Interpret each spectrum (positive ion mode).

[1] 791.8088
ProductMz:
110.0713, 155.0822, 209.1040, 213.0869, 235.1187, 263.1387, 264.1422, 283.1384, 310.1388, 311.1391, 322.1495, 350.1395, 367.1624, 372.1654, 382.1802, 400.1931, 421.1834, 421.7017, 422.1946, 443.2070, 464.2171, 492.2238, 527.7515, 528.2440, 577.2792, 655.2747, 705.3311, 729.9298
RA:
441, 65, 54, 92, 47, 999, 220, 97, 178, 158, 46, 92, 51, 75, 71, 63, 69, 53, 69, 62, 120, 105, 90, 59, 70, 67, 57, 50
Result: Low-mass fragments fit 155.0822 C7H11N2O2+, 110.0713 C5H8N3+. Often a marker: 110.0713 (histidine immonium); isomers are possible. Observed at 2.3 min.

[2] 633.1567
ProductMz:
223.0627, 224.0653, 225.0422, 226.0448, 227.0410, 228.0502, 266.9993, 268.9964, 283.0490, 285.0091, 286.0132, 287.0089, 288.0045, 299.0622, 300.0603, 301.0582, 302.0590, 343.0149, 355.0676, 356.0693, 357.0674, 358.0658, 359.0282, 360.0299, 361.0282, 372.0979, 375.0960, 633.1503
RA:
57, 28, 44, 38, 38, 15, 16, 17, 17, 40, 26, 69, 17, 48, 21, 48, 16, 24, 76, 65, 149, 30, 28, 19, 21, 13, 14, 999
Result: No annotation. Observed at 13.5 min.

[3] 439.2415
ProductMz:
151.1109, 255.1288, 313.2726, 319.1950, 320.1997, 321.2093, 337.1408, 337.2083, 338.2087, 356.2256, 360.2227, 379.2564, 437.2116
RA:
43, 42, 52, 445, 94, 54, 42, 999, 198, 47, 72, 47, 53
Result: Formula candidates: C21H35N4O4S+, score 0.11. Observed at 9.9 min.

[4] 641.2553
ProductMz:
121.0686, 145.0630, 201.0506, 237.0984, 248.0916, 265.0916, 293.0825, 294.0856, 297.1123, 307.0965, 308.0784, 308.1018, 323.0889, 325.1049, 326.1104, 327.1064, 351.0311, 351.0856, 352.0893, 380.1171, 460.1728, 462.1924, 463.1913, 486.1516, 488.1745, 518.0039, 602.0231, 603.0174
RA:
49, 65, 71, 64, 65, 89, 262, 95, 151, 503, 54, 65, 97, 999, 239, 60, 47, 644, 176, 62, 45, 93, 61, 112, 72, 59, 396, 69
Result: C36H37N2O9+; most likely C36H36N2O9 as [M+H]+. No structure assigned. Observed at 4.0 min.

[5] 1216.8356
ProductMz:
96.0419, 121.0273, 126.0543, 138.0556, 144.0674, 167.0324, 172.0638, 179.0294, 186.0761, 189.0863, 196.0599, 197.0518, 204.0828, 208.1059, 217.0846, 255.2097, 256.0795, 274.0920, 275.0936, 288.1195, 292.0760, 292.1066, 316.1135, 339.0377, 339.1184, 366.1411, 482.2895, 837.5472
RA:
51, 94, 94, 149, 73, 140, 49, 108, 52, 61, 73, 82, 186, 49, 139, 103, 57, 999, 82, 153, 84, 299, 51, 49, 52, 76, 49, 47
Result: [M+H-H2O]+ of C62H111N11O14; a weak lead is CC=CCC(C)C(O)C1C(=O)NC(CC)C(=O)N(C)CC(=O)N(C)C(CC(C)(C)O)C(=O)NC(C(C)C)C(=O)N(C)C(CC(C)(C)O)C(=O)NC(C)C(=O)NC(C)C(=O)N(C)C(CC(C)C)C(=O)N(C)C(CC(C)C)C(=O)N(C)C(C(C)C)C(=O)N1C or something close to it. Observed at 3.6 min.
Annotated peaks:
- 126.0543 C6H8NO2+
- 138.0556 C7H8NO2+
- 167.0324 C6H5N3O3+•
- 179.0294 C4H7N2O6+
- 186.0761 C8H12NO4+
- 189.0863 C7H13N2O4+
- 196.0599 C9H10NO4+
- 217.0846 C11H11N3O2+•
- 256.0795 C7H10N7O4+
- 274.0920 C11H16NO7+
- 292.1066 C13H10N9+

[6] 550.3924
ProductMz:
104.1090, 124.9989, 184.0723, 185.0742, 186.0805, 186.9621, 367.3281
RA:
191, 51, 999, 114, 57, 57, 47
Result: The ion is C28H57NO7P+. Class: Glycerophospholipids. This scan alone may not settle the call. Observed at 9.0 min.
Annotated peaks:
- 184.0723 C9H12O4+•

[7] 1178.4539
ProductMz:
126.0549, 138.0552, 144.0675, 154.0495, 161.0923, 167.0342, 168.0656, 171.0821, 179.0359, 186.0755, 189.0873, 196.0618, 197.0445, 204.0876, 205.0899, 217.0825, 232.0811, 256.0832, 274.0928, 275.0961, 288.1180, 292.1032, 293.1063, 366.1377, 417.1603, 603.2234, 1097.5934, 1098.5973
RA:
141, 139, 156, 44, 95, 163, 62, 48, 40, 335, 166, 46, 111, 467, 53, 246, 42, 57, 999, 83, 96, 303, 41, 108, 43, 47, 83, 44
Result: Low-mass fragments fit 168.0656 C8H10NO3+, 161.0923 C6H13N2O3+, 138.0552 C7H8NO2+, 126.0549 C6H8NO2+. Observed at 3.9 min.

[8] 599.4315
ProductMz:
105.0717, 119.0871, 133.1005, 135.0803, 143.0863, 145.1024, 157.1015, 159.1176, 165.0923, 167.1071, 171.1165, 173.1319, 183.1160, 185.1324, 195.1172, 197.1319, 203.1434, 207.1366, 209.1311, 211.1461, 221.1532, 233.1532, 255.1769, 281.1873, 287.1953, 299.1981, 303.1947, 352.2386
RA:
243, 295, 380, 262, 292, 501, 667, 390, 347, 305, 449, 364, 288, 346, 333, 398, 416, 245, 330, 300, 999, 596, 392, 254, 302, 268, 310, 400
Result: Low-mass fragments fit 173.1319 C13H17+, 171.1165 C13H15+, 159.1176 C12H15+, 157.1015 C12H13+, 143.0863 C11H11+. Observed at 11.5 min.

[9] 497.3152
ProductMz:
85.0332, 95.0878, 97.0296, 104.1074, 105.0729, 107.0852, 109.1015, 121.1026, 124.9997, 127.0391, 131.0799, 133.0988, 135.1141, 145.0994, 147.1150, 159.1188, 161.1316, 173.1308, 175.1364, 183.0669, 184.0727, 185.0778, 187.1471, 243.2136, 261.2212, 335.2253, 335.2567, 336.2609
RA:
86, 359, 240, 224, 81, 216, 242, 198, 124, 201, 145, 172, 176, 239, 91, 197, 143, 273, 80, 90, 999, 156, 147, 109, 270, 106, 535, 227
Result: Low-mass fragments fit 127.0391 C6H7O3+, 109.1015 C8H13+, 107.0852 C8H11+, 104.1074 C5H14NO+. Often a marker: 104.1074 (choline); isomers are possible. Observed at 6.8 min.

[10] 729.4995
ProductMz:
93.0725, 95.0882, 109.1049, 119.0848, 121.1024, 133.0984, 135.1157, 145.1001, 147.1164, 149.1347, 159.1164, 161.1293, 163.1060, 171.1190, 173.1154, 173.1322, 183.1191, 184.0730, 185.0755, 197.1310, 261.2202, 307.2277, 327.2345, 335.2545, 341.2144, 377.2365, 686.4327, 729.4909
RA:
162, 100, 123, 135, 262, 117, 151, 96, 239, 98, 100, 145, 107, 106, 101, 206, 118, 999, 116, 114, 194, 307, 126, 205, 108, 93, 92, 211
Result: Low-mass fragments fit 173.1322 C13H17+, 159.1164 C12H15+, 147.1164 C11H15+. Observed at 13.4 min.

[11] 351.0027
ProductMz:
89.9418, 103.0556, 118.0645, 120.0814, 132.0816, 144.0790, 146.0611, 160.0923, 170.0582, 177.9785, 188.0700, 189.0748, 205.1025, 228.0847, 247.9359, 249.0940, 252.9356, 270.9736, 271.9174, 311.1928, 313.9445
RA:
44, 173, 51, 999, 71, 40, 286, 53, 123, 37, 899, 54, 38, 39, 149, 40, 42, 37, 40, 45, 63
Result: Low-mass fragments fit 132.0816 C9H10N+, 120.0814 C8H10N+. Often a marker: 120.0814 (phenylalanine immonium); isomers are possible. Observed at 2.0 min.

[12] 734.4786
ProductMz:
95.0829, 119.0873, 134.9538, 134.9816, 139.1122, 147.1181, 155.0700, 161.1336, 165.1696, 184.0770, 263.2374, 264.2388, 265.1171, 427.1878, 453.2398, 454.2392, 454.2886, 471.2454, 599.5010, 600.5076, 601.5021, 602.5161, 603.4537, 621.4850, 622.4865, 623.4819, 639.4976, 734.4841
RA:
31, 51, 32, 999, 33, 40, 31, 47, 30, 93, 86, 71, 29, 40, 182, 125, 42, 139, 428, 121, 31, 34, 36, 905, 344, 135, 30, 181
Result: A weak lead: PE 34:4, C39H70NO8P, [M+Na]+. Observed at 15.0 min.
Annotated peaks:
- 134.9816 CH5NaO4P+
- 161.1336 C12H17+
- 263.2374 C18H31O+
- 599.5010 C37H68NaO4+ (loss of C2H2NO4P)
- 623.4819 C37H68O5P+ (loss of C2H2NNaO3)

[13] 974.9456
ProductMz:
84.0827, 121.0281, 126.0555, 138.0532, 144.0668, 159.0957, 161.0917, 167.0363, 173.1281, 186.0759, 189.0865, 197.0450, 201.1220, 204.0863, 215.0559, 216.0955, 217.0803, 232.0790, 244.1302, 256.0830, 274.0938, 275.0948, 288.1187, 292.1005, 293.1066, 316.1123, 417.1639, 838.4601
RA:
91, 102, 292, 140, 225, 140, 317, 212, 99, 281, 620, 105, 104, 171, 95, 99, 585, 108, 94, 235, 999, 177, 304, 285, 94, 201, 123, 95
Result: Low-mass fragments fit 161.0917 C6H13N2O3+, 126.0555 C6H8NO2+. Observed at 4.0 min.

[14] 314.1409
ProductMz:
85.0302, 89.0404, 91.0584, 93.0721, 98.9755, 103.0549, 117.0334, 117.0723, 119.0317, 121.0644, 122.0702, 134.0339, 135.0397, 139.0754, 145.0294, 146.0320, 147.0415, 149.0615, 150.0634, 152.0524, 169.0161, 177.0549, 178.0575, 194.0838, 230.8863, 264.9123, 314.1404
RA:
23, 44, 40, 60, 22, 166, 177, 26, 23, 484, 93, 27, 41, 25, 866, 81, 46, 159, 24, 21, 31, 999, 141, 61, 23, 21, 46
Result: Tentative composition C18H20NO4+. This spectrum alone may not be enough to confirm it. Observed at 3.2 min.
Annotated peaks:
- 103.0549 C8H7+
- 117.0334 C8H5O+ (loss of C10H15NO3)
- 121.0644 C8H9O+ (loss of C10H11NO3)
- 145.0294 C9H5O2+ (loss of C9H15NO2)
- 177.0549 C10H9O3+ (loss of C8H11NO)
- 314.1404 C18H20NO4+ precursor

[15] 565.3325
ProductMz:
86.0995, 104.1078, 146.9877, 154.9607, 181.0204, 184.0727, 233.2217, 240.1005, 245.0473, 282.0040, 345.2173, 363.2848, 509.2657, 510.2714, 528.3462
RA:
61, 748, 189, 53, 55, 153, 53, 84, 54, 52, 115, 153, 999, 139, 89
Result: Formula candidates: C33H45N2O6+, score 0.31. Precursor loses C4H8 to 509.2657. Low-mass fragments fit 104.1078 C5H14NO+. Often a marker: 104.1078 (choline); isomers are possible. Observed at 7.4 min.

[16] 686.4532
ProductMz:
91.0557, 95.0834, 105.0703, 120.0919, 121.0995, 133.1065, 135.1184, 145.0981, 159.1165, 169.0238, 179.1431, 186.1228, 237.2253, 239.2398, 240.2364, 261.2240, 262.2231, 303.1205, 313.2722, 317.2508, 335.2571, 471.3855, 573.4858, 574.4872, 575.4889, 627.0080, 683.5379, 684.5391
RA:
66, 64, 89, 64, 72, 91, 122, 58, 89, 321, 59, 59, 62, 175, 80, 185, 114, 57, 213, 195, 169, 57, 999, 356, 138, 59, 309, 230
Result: Low-mass fragments fit 169.0238 C6H5N2O4+, 159.1165 C12H15+, 105.0703 C8H9+. Observed at 16.0 min.

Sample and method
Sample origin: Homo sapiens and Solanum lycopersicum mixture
Instrument: maXis
Preparation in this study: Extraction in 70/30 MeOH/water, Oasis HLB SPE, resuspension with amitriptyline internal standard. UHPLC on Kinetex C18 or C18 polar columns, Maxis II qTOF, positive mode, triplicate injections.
Serum percent: 75
Extract: 70/30 methanol/water, SPE Oasis HLB
Material: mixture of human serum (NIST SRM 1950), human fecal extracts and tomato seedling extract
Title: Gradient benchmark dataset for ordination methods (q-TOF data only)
